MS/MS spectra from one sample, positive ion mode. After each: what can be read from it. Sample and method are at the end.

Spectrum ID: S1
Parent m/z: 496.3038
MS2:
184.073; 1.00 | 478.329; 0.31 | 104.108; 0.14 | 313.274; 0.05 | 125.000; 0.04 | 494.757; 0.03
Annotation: Probably PC 15:0, C23H46NO8P, as [M+H]+. Estimated probability 0.90. Observed at 1.8 min.
Peak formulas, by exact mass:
  104.108 C5H14NO+
  184.073 C5H15NO4P+
  313.274 C19H37O3+ (C4H10NO5P lost)

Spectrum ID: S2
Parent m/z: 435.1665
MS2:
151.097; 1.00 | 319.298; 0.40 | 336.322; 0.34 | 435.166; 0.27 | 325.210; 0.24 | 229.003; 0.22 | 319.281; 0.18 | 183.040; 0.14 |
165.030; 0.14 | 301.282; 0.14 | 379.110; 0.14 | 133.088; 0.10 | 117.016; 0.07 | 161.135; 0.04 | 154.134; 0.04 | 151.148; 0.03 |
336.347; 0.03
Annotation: Tentative composition C19H33O7P2+. A better scan would help confirm this. Observed at 1.9 min.

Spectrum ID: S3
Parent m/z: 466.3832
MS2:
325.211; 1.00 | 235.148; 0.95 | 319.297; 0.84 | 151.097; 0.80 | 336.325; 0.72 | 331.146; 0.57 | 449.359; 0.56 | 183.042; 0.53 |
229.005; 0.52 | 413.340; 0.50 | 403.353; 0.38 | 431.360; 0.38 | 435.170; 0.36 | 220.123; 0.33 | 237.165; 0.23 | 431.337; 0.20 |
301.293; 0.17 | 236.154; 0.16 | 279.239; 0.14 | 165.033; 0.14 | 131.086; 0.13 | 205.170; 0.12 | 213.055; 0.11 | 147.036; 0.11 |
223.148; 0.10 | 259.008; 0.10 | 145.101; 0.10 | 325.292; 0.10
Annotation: Precursor loses NH3 to 449.359. Fragments with one fitting formula: 145.101 C11H13+, 131.086 C10H11+. No confident formula. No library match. Observed at 1.9 min.

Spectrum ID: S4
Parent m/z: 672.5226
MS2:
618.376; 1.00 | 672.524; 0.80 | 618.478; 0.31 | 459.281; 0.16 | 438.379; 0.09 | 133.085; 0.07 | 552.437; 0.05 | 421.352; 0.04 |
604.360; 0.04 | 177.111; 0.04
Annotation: Likely formula C34H70O11 ([M+NH4]+, ion C34H74NO11+). Observed at 2.2 min.

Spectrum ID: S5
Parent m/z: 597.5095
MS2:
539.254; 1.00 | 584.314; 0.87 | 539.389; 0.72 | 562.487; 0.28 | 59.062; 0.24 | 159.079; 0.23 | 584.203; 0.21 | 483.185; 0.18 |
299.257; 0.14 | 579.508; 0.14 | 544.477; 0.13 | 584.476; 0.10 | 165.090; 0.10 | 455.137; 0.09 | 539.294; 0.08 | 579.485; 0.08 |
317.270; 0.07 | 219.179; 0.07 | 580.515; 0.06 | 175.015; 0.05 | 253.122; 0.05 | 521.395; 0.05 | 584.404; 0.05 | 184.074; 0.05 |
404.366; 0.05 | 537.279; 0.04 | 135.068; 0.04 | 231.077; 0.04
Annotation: Tentative composition C36H69O6+. Another ion of the same compound would help confirm this. Much of the strong signal is not assigned to this ion. Observed at 3.0 min.

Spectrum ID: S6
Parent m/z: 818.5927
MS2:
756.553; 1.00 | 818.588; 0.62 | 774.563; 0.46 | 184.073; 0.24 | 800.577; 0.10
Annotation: A weak lead: PC 36:2;O2, C44H84NO10P, [M+H]+. Estimated probability 0.51. Observed at 4.5 min.
Peak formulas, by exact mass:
  184.073 C5H15NO4P+
  756.553 C42H79NO8P+ (C2H6O2 lost)
  774.563 C42H81NO9P+ (C2H4O lost)
  800.577 C44H83NO9P+ (H2O lost)
  818.588 C44H85NO10P+ precursor

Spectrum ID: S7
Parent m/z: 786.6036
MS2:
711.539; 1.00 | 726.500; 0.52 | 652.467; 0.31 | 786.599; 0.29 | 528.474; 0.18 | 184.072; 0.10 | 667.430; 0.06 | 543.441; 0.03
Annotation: Tentative composition C44H85NO8P+. Observed at 5.6 min.

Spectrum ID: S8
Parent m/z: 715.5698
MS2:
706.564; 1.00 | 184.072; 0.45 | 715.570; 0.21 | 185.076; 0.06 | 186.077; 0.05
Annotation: Tentative composition C40H80N2O6P+. A better scan would help confirm this. Much of the strong signal is not assigned to this ion. Observed at 6.0 min.

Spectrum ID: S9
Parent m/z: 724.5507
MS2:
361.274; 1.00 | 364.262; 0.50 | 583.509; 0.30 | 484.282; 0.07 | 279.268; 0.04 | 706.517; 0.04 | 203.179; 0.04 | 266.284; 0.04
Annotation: Candidate ion formulas, none certain: C38H79NO9P+, score 0.21; C45H74NO6+, score 0.19. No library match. Observed at 6.8 min.

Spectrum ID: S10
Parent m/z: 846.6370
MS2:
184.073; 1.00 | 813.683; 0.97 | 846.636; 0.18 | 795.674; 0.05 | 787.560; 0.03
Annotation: Likely formula C50H88NO7P ([M+H]+, ion C50H89NO7P+). Estimated probability 0.79. Observed at 8.1 min.
Peak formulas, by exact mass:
  184.073 C5H15NO4P+
  846.636 C50H89NO7P+ precursor

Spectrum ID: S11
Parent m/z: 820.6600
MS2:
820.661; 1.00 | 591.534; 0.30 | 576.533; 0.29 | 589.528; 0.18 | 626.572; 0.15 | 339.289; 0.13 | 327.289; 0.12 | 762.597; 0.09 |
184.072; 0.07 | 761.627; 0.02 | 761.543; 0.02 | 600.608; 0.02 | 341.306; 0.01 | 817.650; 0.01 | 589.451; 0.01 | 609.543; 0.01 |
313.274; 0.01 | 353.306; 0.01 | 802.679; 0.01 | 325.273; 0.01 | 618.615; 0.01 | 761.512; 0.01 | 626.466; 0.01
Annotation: Probably HexCer 41:1;O2, C47H91NO8, as [M+Na]+. Another ion of the same compound would help confirm this. Estimated probability 0.81. Observed at 8.3 min.
Peak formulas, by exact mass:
  313.274 C19H37O3+
  327.289 C20H39O3+
  341.306 C21H41O3+
  626.572 C38H76NO5+ (C9H15NaO3 lost)
  820.661 C47H91NNaO8+ precursor

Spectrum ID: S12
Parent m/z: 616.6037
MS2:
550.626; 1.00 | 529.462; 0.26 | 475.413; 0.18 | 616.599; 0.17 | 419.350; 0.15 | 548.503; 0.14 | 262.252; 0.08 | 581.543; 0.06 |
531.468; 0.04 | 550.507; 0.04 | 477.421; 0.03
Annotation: Composition C41H78NO2+; not identified further. Another ion of the same compound would help confirm this. Much of the strong signal is not assigned to this ion. Observed at 8.4 min.

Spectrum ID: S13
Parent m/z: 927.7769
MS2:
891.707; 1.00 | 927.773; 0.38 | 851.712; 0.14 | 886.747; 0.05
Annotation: Composition C57H103N2O7+; not identified further. Another ion of the same compound would help confirm this. Much of the strong signal is not assigned to this ion. Observed at 8.8 min.

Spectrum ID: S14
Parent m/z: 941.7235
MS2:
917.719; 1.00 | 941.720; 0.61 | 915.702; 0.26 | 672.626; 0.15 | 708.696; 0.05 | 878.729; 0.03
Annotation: Tentative composition C59H98NaO7+. Another ion of the same compound would help confirm this. Observed at 8.9 min.

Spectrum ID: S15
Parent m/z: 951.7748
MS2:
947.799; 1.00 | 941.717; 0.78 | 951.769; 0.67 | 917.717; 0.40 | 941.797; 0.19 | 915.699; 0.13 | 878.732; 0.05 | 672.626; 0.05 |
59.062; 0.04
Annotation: Tentative composition C59H103N2O7+. Another ion of the same compound would help confirm this. Much of the strong signal is not assigned to this ion. Observed at 8.9 min.

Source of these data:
Sample origin: Homo sapiens
Material: plasma
Title: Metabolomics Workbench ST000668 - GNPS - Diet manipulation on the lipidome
Tags: Metabolomics Workbench, ST000668, MS analysis
Accession: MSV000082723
